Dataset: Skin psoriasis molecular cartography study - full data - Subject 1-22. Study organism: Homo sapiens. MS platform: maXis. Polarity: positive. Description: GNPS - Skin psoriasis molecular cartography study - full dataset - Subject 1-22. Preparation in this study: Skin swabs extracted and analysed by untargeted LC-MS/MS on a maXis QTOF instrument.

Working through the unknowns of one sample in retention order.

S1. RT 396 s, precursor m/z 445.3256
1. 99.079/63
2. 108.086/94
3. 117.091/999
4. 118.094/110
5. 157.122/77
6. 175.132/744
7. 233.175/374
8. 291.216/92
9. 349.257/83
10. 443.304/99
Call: Ranked ion formulas (unconfirmed): C23H45N2O6+, score 0.17. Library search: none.

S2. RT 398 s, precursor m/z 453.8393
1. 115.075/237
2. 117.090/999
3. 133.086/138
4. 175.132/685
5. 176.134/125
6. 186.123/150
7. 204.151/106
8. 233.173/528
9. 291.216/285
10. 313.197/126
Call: Formula: undetermined. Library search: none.

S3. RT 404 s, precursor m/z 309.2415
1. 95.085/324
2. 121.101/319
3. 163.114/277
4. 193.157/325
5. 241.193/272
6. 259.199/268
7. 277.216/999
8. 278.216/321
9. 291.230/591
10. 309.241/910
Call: Composition C19H33O3+; not identified further.

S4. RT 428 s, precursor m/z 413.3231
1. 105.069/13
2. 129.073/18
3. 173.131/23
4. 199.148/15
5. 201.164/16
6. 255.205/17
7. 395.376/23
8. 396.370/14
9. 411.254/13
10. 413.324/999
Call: Tentative composition C22H46NaO5+. Another ion of the same compound would help confirm this.

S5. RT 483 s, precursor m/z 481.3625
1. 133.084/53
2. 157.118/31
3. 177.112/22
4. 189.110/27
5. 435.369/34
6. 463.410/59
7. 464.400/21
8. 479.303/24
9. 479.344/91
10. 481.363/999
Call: Formula: undetermined. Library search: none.

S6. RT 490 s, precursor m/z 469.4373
1. 226.216/999 "C14H28NO+"
2. 227.220/143
3. 269.257/347 "C16H33N2O+"
4. 270.243/268 "C16H32NO2+"
5. 271.245/36
6. 287.269/291 "C16H35N2O2+"
7. 288.273/59
8. 451.426/128 "C28H55N2O2+ (loss of H2O)"
9. 452.430/54
10. 469.437/702 "C28H57N2O3+ precursor"
Call: [M+H]+ of C28H56N2O3; probably N-[2-[dodecanoyl(2-hydroxyethyl)amino]ethyl]dodecanamide, CCCCCCCCCCCC(=O)NCCN(CCO)C(=O)CCCCCCCCCCC or a near isomer. Class: Fatty Acyls. Confidence 0.72.
Structure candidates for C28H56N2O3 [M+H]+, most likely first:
  N-[2-[dodecanoyl(2-hydroxyethyl)amino]ethyl]dodecanamide, CCCCCCCCCCCC(=O)NCCN(CCO)C(=O)CCCCCCCCCCC: 0.72
  not listed: 0.28

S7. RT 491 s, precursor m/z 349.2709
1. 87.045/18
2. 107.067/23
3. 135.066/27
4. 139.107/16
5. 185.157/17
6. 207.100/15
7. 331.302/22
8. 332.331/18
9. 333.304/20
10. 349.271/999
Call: Low-mass fragments fit 87.045 C4H7O2+. Formula: undetermined. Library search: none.

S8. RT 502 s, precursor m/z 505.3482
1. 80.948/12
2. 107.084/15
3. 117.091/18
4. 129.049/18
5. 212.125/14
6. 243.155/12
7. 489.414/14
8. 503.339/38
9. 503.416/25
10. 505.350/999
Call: Tentative composition C28H50NaO6+. Another ion of the same compound would help confirm this.

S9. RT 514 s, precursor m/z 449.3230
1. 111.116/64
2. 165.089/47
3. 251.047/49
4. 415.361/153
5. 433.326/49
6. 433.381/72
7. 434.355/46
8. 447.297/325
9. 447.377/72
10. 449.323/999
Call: Composition C25H46NaO5+; not identified further. Another ion of the same compound would help confirm this.

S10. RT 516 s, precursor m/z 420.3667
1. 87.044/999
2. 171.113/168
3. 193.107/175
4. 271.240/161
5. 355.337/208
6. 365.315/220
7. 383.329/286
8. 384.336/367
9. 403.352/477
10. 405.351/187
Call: Low-mass fragments fit 87.044 C4H7O2+. Formula: undetermined. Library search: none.

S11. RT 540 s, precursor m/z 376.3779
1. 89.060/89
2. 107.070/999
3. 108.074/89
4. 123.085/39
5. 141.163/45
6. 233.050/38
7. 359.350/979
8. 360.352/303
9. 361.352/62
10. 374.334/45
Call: Neutral losses: NH3 to 359.350. Low-mass fragments fit 107.070 C4H11O3+, 89.060 C4H9O2+. Formula: undetermined. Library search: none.
